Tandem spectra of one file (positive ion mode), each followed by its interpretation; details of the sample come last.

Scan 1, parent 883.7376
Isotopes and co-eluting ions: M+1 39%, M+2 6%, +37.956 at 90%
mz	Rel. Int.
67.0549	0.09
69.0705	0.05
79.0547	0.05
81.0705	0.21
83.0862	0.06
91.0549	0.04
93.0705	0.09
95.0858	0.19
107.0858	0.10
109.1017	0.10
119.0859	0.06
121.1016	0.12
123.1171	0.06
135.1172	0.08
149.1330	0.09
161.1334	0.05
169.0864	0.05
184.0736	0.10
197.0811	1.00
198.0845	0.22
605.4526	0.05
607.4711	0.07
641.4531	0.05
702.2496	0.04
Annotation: Low-mass fragments fit 149.1330 C11H17+, 135.1172 C10H15+, 123.1171 C9H15+, 121.1016 C9H13+, 119.0859 C9H11+, 109.1017 C8H13+, 107.0858 C8H11+, 95.0858 C7H11+, 93.0705 C7H9+, 83.0862 C6H11+, 81.0705 C6H9+, 69.0705 C5H9+, 67.0549 C5H7+. No formula scored well. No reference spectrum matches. Elutes at 13.5 min.

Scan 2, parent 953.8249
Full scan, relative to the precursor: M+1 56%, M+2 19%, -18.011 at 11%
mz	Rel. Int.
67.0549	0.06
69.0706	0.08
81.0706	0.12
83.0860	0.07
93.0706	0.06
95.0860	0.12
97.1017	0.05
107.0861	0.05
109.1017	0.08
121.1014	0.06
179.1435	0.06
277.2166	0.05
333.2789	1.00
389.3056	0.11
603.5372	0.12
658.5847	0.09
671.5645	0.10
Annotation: Low-mass fragments fit 121.1014 C9H13+, 109.1017 C8H13+, 97.1017 C7H13+, 95.0860 C7H11+, 93.0706 C7H9+, 83.0860 C6H11+, 81.0706 C6H9+, 69.0706 C5H9+, 67.0549 C5H7+. No formula scored well. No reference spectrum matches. Elutes at 15.1 min.

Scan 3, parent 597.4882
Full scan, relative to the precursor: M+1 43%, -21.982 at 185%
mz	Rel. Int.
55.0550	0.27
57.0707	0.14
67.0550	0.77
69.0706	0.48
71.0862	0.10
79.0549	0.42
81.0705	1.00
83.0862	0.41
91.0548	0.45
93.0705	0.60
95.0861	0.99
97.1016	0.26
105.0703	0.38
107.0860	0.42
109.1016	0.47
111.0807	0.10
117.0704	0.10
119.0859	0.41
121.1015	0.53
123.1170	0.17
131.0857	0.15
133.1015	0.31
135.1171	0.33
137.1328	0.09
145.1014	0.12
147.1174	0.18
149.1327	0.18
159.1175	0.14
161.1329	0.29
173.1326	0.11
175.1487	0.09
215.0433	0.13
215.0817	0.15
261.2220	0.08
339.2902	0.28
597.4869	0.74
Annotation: Ion formula probably C39H65O4+. Elutes at 14.8 min.
Assigned peaks: 55.0550 = C4H7+; 57.0707 = C4H9+; 67.0550 = C5H7+; 69.0706 = C5H9+; 71.0862 = C5H11+; 79.0549 = C6H7+; 81.0705 = C6H9+; 83.0862 = C6H11+; 91.0548 = C7H7+; 93.0705 = C7H9+; 95.0861 = C7H11+; 97.1016 = C7H13+; 105.0703 = C8H9+; 107.0860 = C8H11+; 109.1016 = C8H13+; 111.0807 = C7H11O+; 117.0704 = C9H9+; 119.0859 = C9H11+; 121.1015 = C9H13+; 123.1170 = C9H15+; 131.0857 = C10H11+; 133.1015 = C10H13+; 135.1171 = C10H15+; 137.1328 = C10H17+; 145.1014 = C11H13+; 147.1174 = C11H15+; 149.1327 = C11H17+; 159.1175 = C12H15+; 161.1329 = C12H17+; 173.1326 = C13H17+; 175.1487 = C13H19+; 261.2220 = C18H29O+; 339.2902 = C21H39O3+; 597.4869 = precursor

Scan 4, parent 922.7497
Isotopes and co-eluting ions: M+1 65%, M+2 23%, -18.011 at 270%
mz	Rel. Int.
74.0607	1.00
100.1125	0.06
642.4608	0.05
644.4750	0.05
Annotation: Low-mass fragments fit 100.1125 C6H14N+, 74.0607 C3H8NO+. No formula scored well. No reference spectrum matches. Elutes at 13.5 min.

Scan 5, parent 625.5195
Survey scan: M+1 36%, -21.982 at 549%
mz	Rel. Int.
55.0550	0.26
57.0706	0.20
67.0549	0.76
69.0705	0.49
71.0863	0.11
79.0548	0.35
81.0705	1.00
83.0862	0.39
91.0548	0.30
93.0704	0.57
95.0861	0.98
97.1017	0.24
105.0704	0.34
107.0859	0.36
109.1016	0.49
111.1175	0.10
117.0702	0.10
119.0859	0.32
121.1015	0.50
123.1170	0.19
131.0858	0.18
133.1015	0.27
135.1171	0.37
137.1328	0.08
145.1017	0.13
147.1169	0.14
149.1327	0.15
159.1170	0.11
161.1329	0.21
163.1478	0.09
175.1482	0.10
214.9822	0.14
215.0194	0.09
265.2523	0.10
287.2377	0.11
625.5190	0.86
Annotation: Likely formula C41H70O5 ([M+H-H2O]+, ion C41H69O4+). (p = 0.90). Elutes at 14.6 min.
Assigned peaks: 55.0550 = C4H7+; 57.0706 = C4H9+; 67.0549 = C5H7+; 69.0705 = C5H9+; 71.0863 = C5H11+; 79.0548 = C6H7+; 81.0705 = C6H9+; 83.0862 = C6H11+; 91.0548 = C7H7+; 93.0704 = C7H9+; 95.0861 = C7H11+; 97.1017 = C7H13+; 105.0704 = C8H9+; 107.0859 = C8H11+; 109.1016 = C8H13+; 111.1175 = C8H15+; 117.0702 = C9H9+; 119.0859 = C9H11+; 121.1015 = C9H13+; 123.1170 = C9H15+; 131.0858 = C10H11+; 133.1015 = C10H13+; 135.1171 = C10H15+; 137.1328 = C10H17+; 145.1017 = C11H13+; 147.1169 = C11H15+; 149.1327 = C11H17+; 159.1170 = C12H15+; 161.1329 = C12H17+; 175.1482 = C13H19+; 287.2377 = C20H31O+; 625.5190 = precursor

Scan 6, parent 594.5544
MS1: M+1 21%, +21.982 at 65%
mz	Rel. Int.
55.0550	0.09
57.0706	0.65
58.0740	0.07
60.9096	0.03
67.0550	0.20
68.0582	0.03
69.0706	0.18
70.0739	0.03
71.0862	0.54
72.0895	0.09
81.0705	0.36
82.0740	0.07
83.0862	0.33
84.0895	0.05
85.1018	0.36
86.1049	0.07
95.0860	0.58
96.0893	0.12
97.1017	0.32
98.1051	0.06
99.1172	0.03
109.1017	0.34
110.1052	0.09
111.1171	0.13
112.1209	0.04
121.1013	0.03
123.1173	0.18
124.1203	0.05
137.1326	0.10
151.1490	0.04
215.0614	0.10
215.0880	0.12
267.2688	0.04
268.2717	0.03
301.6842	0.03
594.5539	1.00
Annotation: Ion formula probably C38H73O4+. Elutes at 15.1 min.

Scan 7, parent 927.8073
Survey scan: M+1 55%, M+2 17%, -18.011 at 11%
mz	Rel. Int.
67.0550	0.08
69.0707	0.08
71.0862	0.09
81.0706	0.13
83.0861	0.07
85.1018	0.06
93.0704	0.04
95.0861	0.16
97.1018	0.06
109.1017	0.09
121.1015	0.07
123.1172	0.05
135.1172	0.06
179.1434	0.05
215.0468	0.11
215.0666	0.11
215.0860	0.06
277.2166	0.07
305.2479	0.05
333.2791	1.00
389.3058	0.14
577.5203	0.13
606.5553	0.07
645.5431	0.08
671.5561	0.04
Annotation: Low-mass fragments fit 135.1172 C10H15+, 121.1015 C9H13+, 109.1017 C8H13+, 97.1018 C7H13+, 95.0861 C7H11+, 85.1018 C6H13+, 83.0861 C6H11+, 81.0706 C6H9+, 71.0862 C5H11+, 69.0707 C5H9+, 67.0550 C5H7+. No formula scored well. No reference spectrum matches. Elutes at 15.1 min.

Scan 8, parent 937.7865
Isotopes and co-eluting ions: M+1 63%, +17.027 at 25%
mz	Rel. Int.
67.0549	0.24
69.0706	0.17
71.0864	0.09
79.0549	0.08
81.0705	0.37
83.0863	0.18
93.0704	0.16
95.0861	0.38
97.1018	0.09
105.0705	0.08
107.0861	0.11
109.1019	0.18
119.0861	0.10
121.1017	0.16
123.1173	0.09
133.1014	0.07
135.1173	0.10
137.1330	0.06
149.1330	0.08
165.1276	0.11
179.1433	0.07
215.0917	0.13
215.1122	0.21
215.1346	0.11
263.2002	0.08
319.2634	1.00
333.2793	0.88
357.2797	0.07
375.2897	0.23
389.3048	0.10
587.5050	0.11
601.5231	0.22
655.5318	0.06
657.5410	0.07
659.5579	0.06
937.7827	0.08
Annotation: Low-mass fragments fit 149.1330 C11H17+, 137.1330 C10H17+, 135.1173 C10H15+, 133.1014 C10H13+, 123.1173 C9H15+, 121.1017 C9H13+, 119.0861 C9H11+, 109.1019 C8H13+, 107.0861 C8H11+, 105.0705 C8H9+, 97.1018 C7H13+, 95.0861 C7H11+, 93.0704 C7H9+, 83.0863 C6H11+, 81.0705 C6H9+, 79.0549 C6H7+, 71.0864 C5H11+, 69.0706 C5H9+, 67.0549 C5H7+. No formula scored well. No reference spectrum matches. Elutes at 14.6 min.

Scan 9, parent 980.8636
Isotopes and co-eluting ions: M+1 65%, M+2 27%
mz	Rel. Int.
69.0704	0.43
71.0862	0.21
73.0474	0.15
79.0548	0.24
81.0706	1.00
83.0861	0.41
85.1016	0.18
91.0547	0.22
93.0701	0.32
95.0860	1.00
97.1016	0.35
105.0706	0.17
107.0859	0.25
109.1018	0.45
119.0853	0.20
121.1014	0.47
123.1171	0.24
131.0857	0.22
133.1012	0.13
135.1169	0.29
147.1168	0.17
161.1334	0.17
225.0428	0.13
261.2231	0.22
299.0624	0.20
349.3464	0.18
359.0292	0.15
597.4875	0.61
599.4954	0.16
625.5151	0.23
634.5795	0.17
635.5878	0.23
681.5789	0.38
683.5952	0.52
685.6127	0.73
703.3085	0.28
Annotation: Ion formula C63H114NO6+; adduct and structure open. Class: Glycerolipids. This scan alone may not settle the call. (p = 0.90). Elutes at 15.4 min.
Assigned peaks: 69.0704 = C5H9+; 71.0862 = C5H11+; 79.0548 = C6H7+; 81.0706 = C6H9+; 83.0861 = C6H11+; 85.1016 = C6H13+; 91.0547 = C7H7+; 93.0701 = C7H9+; 95.0860 = C7H11+; 97.1016 = C7H13+; 105.0706 = C8H9+; 107.0859 = C8H11+; 109.1018 = C8H13+; 119.0853 = C9H11+; 121.1014 = C9H13+; 123.1171 = C9H15+; 131.0857 = C10H11+; 133.1012 = C10H13+; 135.1169 = C10H15+; 147.1168 = C11H15+; 161.1334 = C12H17+; 225.0428 = C13H7NO3+•; 261.2231 = C18H29O+; 599.4954 = C38H65NO4+•; 634.5795 = C40H76NO4+

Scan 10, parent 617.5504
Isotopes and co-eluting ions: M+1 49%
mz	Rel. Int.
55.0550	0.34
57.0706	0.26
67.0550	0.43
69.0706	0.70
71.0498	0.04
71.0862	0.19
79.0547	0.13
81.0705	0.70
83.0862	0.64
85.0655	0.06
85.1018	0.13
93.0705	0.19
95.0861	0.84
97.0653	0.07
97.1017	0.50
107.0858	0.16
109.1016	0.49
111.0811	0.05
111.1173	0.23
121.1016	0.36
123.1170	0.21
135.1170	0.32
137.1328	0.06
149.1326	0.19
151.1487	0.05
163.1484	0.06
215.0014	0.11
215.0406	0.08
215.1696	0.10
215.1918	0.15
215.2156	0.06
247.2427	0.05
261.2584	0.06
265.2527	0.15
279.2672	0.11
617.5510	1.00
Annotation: Ion formula probably C40H73O4+. Elutes at 14.9 min.
Assigned peaks: 55.0550 = C4H7+; 57.0706 = C4H9+; 67.0550 = C5H7+; 69.0706 = C5H9+; 71.0498 = C4H7O+; 71.0862 = C5H11+; 79.0547 = C6H7+; 81.0705 = C6H9+; 83.0862 = C6H11+; 85.0655 = C5H9O+; 85.1018 = C6H13+; 93.0705 = C7H9+; 95.0861 = C7H11+; 97.0653 = C6H9O+; 97.1017 = C7H13+; 107.0858 = C8H11+; 109.1016 = C8H13+; 111.0811 = C7H11O+; 111.1173 = C8H15+; 121.1016 = C9H13+; 123.1170 = C9H15+; 135.1170 = C10H15+; 137.1328 = C10H17+; 149.1326 = C11H17+; 151.1487 = C11H19+; 163.1484 = C12H19+; 247.2427 = C18H31+; 261.2584 = C19H33+; 265.2527 = C18H33O+; 617.5510 = precursor

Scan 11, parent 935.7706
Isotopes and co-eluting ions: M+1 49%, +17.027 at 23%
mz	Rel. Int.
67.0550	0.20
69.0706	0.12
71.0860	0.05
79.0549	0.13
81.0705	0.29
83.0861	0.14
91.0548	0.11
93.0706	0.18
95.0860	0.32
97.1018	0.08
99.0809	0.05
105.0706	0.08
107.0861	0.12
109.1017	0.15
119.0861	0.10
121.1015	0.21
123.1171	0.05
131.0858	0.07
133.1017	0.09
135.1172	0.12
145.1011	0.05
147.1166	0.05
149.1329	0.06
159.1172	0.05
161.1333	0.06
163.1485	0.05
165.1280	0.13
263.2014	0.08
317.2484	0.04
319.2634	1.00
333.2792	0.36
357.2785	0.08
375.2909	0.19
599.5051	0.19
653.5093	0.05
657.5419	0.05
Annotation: Low-mass fragments fit 165.1280 C11H17O+, 163.1485 C12H19+, 161.1333 C12H17+, 149.1329 C11H17+, 135.1172 C10H15+, 133.1017 C10H13+, 131.0858 C10H11+, 121.1015 C9H13+, 119.0861 C9H11+, 109.1017 C8H13+, 107.0861 C8H11+, 105.0706 C8H9+, 97.1018 C7H13+, 95.0860 C7H11+, 93.0706 C7H9+, 91.0548 C7H7+, 83.0861 C6H11+, 81.0705 C6H9+, 79.0549 C6H7+, 69.0706 C5H9+, 67.0550 C5H7+. No formula scored well. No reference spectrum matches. Elutes at 14.3 min.

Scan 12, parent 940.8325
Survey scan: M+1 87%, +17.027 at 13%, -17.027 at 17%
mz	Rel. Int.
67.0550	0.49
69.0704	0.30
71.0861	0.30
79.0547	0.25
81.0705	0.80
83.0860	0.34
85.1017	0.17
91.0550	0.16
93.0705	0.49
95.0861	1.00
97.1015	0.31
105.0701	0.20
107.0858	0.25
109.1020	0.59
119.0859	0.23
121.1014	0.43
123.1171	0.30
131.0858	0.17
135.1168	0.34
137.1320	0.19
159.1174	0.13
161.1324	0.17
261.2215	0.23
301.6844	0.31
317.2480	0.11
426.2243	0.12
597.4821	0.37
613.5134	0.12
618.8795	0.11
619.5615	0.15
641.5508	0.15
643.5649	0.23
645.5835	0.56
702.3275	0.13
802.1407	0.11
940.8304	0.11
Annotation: Ion formula probably C60H110NO6+. Elutes at 15.3 min.
Assigned peaks: 67.0550 = C5H7+; 69.0704 = C5H9+; 71.0861 = C5H11+; 79.0547 = C6H7+; 81.0705 = C6H9+; 83.0860 = C6H11+; 85.1017 = C6H13+; 91.0550 = C7H7+; 93.0705 = C7H9+; 95.0861 = C7H11+; 97.1015 = C7H13+; 105.0701 = C8H9+; 107.0858 = C8H11+; 109.1020 = C8H13+; 119.0859 = C9H11+; 121.1014 = C9H13+; 123.1171 = C9H15+; 131.0858 = C10H11+; 135.1168 = C10H15+; 159.1174 = C12H15+; 161.1324 = C12H17+; 261.2215 = C18H29O+; 317.2480 = C21H33O2+; 641.5508 = C42H73O4+; 645.5835 = C42H77O4+; 940.8304 = precursor

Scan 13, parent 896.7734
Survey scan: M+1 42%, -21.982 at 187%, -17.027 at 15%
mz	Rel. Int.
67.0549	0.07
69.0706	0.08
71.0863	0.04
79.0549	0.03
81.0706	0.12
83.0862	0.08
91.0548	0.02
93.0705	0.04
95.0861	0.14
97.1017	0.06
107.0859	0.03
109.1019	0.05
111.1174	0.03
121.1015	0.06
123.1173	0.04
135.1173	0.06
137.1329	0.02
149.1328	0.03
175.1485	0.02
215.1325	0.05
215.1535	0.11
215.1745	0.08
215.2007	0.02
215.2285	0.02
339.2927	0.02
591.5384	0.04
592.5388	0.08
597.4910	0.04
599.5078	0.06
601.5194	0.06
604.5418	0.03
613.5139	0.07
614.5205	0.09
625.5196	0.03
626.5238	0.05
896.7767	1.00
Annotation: Ion formula probably C56H104NaO6+. Elutes at 15.4 min.

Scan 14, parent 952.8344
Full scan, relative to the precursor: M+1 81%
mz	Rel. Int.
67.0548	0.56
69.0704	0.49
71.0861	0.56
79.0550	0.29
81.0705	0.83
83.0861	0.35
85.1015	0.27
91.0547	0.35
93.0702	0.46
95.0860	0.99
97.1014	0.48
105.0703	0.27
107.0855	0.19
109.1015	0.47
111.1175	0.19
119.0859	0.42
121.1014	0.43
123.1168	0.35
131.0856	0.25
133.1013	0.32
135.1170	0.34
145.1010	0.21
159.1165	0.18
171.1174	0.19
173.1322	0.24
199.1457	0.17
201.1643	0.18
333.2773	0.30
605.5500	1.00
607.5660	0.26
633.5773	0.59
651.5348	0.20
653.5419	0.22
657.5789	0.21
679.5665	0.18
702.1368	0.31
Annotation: Ion formula C61H110NO6+; adduct and structure open. Class: Glycerolipids. (p = 1.00). Elutes at 15.3 min.
Assigned peaks: 67.0548 = C5H7+; 69.0704 = C5H9+; 71.0861 = C5H11+; 79.0550 = C6H7+; 81.0705 = C6H9+; 83.0861 = C6H11+; 85.1015 = C6H13+; 91.0547 = C7H7+; 93.0702 = C7H9+; 95.0860 = C7H11+; 97.1014 = C7H13+; 105.0703 = C8H9+; 107.0855 = C8H11+; 109.1015 = C8H13+; 111.1175 = C8H15+; 119.0859 = C9H11+; 121.1014 = C9H13+; 123.1168 = C9H15+; 131.0856 = C10H11+; 133.1013 = C10H13+; 135.1170 = C10H15+; 145.1010 = C11H13+; 159.1165 = C12H15+; 171.1174 = C13H15+; 173.1322 = C13H17+; 201.1643 = C15H21+; 607.5660 = C39H75O4+; 651.5348 = C43H71O4+; 653.5419 = C42H71NO4+•; 679.5665 = C45H75O4+

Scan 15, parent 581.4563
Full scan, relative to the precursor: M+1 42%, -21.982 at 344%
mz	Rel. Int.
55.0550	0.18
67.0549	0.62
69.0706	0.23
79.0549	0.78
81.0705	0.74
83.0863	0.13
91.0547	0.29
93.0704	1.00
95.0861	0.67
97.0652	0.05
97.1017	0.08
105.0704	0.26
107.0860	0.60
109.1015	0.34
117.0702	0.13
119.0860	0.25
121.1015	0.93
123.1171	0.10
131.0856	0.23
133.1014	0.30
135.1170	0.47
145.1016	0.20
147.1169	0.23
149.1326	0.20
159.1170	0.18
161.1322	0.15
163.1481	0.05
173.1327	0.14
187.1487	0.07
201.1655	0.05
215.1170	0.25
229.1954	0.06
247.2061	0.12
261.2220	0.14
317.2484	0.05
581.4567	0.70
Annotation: Ion formula probably C38H61O4+. Elutes at 13.7 min.
Assigned peaks: 55.0550 = C4H7+; 67.0549 = C5H7+; 69.0706 = C5H9+; 79.0549 = C6H7+; 81.0705 = C6H9+; 83.0863 = C6H11+; 91.0547 = C7H7+; 93.0704 = C7H9+; 95.0861 = C7H11+; 97.0652 = C6H9O+; 97.1017 = C7H13+; 105.0704 = C8H9+; 107.0860 = C8H11+; 109.1015 = C8H13+; 117.0702 = C9H9+; 119.0860 = C9H11+; 121.1015 = C9H13+; 123.1171 = C9H15+; 131.0856 = C10H11+; 133.1014 = C10H13+; 135.1170 = C10H15+; 145.1016 = C11H13+; 147.1169 = C11H15+; 149.1326 = C11H17+; 159.1170 = C12H15+; 161.1322 = C12H17+; 163.1481 = C12H19+; 173.1327 = C13H17+; 187.1487 = C14H19+; 201.1655 = C15H21+; 229.1954 = C17H25+; 247.2061 = C17H27O+; 261.2220 = C18H29O+; 317.2484 = C21H33O2+; 581.4567 = precursor

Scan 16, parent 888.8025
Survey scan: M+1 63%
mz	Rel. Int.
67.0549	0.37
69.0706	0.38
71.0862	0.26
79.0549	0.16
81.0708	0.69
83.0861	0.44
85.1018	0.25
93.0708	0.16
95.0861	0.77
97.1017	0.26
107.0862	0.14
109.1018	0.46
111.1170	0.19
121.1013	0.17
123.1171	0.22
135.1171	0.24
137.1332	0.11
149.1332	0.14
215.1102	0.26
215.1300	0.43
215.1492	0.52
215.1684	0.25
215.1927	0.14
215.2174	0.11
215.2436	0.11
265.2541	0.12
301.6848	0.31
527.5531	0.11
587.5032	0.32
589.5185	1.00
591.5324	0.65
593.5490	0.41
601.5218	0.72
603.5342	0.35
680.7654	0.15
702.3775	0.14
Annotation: Ion formula C56H106NO6+; adduct and structure open. (p = 1.00). Elutes at 15.1 min.
Assigned peaks: 67.0549 = C5H7+; 69.0706 = C5H9+; 71.0862 = C5H11+; 79.0549 = C6H7+; 81.0708 = C6H9+; 83.0861 = C6H11+; 85.1018 = C6H13+; 93.0708 = C7H9+; 95.0861 = C7H11+; 97.1017 = C7H13+; 107.0862 = C8H11+; 109.1018 = C8H13+; 111.1170 = C8H15+; 121.1013 = C9H13+; 123.1171 = C9H15+; 135.1171 = C10H15+; 137.1332 = C10H17+; 149.1332 = C11H17+; 215.1684 = C15H21N+•; 265.2541 = C18H33O+; 601.5218 = C39H69O4+

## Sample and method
Organism or sample type: Danio rerio
Instrument: Thermo Q Exactive HF-X Orbitrap
Method: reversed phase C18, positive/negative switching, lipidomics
Material: muscle
Time: 4 weeks
Genotype: wild type
Sample: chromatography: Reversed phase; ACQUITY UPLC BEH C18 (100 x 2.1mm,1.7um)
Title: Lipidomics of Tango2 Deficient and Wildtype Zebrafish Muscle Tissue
